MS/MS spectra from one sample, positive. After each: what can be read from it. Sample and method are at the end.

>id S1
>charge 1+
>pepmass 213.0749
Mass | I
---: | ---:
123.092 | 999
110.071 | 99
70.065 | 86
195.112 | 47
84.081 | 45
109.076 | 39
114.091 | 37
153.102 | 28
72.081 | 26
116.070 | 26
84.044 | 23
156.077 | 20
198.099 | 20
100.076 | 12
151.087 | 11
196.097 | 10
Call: Composition C6H14KN4O2+; not identified further. Another ion of the same compound would help confirm this. Retention 0.2 min.

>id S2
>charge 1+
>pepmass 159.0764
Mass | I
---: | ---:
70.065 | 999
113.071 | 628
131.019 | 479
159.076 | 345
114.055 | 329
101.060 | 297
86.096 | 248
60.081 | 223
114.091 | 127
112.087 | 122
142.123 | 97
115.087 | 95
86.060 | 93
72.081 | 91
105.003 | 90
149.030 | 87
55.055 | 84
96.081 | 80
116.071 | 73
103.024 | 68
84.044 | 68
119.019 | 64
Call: Ion C6H11N2O3+, likely [M+H]+ of C6H10N2O3; structure open. Retention 0.3 min.
Peaks: 55.055 C4H7+ | 60.081 C3H10N+ (loss of C3HNO3) | 70.065 C4H8N+ (loss of C2H3NO3) | 72.081 C4H10N+ (loss of C2HNO3) | 84.044 C4H6NO+ (loss of C2H5NO2) | 86.060 C4H8NO+ (loss of C2H3NO2) | 101.060 C5H9O2+ (loss of CH2N2O) | 113.071 C5H9N2O+ (loss of CH2O2) | 114.055 C5H8NO2+ (loss of CH3NO) | 115.087 C5H11N2O+ (loss of CO2) | 116.071 C5H10NO2+ (loss of HNCO) | 159.076 C6H11N2O3+ (precursor)

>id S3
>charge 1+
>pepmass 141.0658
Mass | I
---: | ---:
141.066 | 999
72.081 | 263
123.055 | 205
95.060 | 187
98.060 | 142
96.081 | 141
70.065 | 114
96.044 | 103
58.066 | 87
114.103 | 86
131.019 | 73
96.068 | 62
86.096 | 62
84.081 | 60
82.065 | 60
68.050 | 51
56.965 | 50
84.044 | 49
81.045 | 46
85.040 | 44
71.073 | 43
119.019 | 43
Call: Composition C6H9N2O2+; not identified further. Retention 0.3 min.
Peaks: 58.066 C3H8N+ (loss of C3HNO2) | 68.050 C4H6N+ (loss of C2H3NO2) | 70.065 C4H8N+ (loss of C2HNO2) | 81.045 C4H5N2+ (loss of C2H4O2) | 82.065 C5H8N+ (loss of CHNO2) | 84.044 C4H6NO+ (loss of C2H3NO) | 85.040 C3H5N2O+ (loss of C3H4O) | 95.060 C5H7N2+ (loss of CH2O2) | 96.044 C5H6NO+ (loss of CH3NO) | 98.060 C5H8NO+ (loss of HNCO) | 123.055 C6H7N2O+ (loss of H2O) | 141.066 C6H9N2O2+ (precursor)

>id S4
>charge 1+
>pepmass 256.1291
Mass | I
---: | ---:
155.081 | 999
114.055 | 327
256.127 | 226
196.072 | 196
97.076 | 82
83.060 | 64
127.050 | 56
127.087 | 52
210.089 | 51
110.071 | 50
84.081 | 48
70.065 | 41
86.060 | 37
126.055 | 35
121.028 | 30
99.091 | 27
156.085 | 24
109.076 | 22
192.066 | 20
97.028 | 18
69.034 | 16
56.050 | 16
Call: Composition C11H18N3O4+; not identified further. Likely class: Carboxylic acids and derivatives. This scan alone may not settle the call. Retention 0.4 min.
Peaks: 70.065 C4H8N+ | 83.060 C4H7N2+ | 84.081 C5H10N+ | 97.076 C5H9N2+ | 110.071 C5H8N3+ | 114.055 C5H8NO2+ | 127.050 C5H7N2O2+ | 127.087 C6H11N2O+ | 155.081 C7H11N2O2+ | 196.072 C8H10N3O3+ (loss of C3H8O) | 256.127 C11H18N3O4+ (precursor)

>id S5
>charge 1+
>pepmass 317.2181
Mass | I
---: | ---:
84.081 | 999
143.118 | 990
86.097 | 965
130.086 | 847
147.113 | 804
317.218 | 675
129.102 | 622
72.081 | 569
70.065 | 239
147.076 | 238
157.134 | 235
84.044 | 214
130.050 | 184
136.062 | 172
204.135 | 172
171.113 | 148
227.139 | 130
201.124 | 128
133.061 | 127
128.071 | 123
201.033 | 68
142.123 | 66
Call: [M+H]+ of C14H28N4O4; a weak lead is isoleucylglycyllysine, CCC(C)C(N)C(=O)NCC(=O)NC(CCCCN)C(=O)O or something close to it. Retention 0.4 min.
Ranked candidates for C14H28N4O4 [M+H]+: leucylglycyllysine, CC(C)CC(N)C(=O)NCC(=O)NC(CCCCN)C(=O)O: 0.09 | isoleucylglycyllysine, CCC(C)C(N)C(=O)NCC(=O)NC(CCCCN)C(=O)O: 0.07 | glycylisoleucyllysine, CCC(C)C(NC(=O)CN)C(=O)NC(CCCCN)C(=O)O: 0.04 | not listed: 0.80
Peaks: 70.065 C4H8N+ | 72.081 C4H10N+ | 84.044 C4H6NO+ | 84.081 C5H10N+ | 86.097 C5H12N+ | 128.071 C6H10NO2+ | 129.102 C6H13N2O+ | 130.050 C5H8NO3+ | 130.086 C6H12NO2+ | 133.061 C4H9N2O3+ | 142.123 C8H16NO+ | 143.118 C7H15N2O+ | 147.076 C5H11N2O3+ | 147.113 C6H15N2O2+ | 157.134 C8H17N2O+ | 171.113 C8H15N2O2+ | 201.124 C9H17N2O3+ | 204.135 C8H18N3O3+ | 227.139 C11H19N2O3+ (loss of C3H10N2O) | 317.218 C14H29N4O4+ (precursor)

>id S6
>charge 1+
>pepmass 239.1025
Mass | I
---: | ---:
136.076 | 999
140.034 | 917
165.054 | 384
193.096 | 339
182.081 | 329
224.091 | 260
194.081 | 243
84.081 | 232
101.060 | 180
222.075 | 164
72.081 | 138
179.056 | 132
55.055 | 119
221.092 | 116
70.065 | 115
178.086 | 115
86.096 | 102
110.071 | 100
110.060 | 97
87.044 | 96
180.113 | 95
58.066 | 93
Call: [M+H]+ of C11H14N2O4; a weak lead is Gly-Tyr, NCC(=O)NC(Cc1ccc(O)cc1)C(=O)O or something close to it. Likely class: Carboxylic acids and derivatives. Retention 0.4 min.
Ranked candidates for C11H14N2O4 [M+H]+: Gly-Tyr, NCC(=O)NC(Cc1ccc(O)cc1)C(=O)O: 0.57 | not listed: 0.43
Peaks: 55.055 C4H7+ | 58.066 C3H8N+ | 70.065 C4H8N+ | 72.081 C4H10N+ | 84.081 C5H10N+ | 86.096 C5H12N+ | 87.044 C4H7O2+ | 101.060 C5H9O2+ | 110.060 C6H8NO+ | 136.076 C8H10NO+ | 140.034 C6H6NO3+ (loss of C5H9NO) | 165.054 C9H9O3+ (loss of C2H6N2O) | 178.086 C10H12NO2+ (loss of CH3NO2) | 182.081 C9H12NO3+ (loss of C2H3NO) | 193.096 C10H13N2O2+ (loss of CH2O2) | 194.081 C10H12NO3+ (loss of CH3NO) | 221.092 C11H13N2O3+ (loss of H2O)

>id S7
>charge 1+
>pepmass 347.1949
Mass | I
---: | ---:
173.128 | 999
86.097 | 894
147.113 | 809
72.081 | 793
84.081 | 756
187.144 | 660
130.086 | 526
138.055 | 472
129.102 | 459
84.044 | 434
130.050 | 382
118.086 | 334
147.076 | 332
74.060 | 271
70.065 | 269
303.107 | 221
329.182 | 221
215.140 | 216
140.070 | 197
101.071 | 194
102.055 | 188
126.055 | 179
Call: Low-mass fragments fit 173.128 C8H17N2O2+, 147.113 C6H15N2O2+, 147.076 C5H11N2O3+, 140.070 C7H10NO2+, 138.055 C7H8NO2+, 130.086 C6H12NO2+, 130.050 C5H8NO3+, 129.102 C6H13N2O+, 126.055 C6H8NO2+, 118.086 C5H12NO2+, 102.055 C4H8NO2+, 101.071 C4H9N2O+, 86.097 C5H12N+, 84.081 C5H10N+, 84.044 C4H6NO+, 74.060 C3H8NO+, 72.081 C4H10N+, 70.065 C4H8N+. Often a marker: 86.097 (leucine or isoleucine immonium), 84.081 (lysine or pipecolate immonium), 84.044 (glutamate or glutamine fragment); isomers are possible. Retention 0.4 min.

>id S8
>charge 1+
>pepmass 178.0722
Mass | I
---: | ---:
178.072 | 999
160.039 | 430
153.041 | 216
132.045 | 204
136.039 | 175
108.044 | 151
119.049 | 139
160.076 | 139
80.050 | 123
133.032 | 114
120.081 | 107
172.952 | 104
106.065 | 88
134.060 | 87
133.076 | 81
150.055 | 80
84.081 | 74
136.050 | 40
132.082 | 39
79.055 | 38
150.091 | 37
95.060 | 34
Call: Composition C7H8N5O+; not identified further. May be an in-source fragment. Retention 0.4 min.

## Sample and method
Sample origin: Mus musculus
Instrument: Q Exactive
Preparation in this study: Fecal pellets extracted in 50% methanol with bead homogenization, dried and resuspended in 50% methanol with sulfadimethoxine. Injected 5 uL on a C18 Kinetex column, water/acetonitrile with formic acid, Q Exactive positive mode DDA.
Setting: chronic disruption of rhythms
Time: day 48
Method: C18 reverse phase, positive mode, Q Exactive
Strain: C57BL/6N
Latitude and longitude as deposited: 40.10 N, 107.25 W
Treatment: heat-killed Mycobacterium vaccae immunization (vs vehicle)
Social defeat: SD
Material: feces
Dataset: ONR Primary - Stool
Keywords: GNPS, stool, sleep, metabolomics
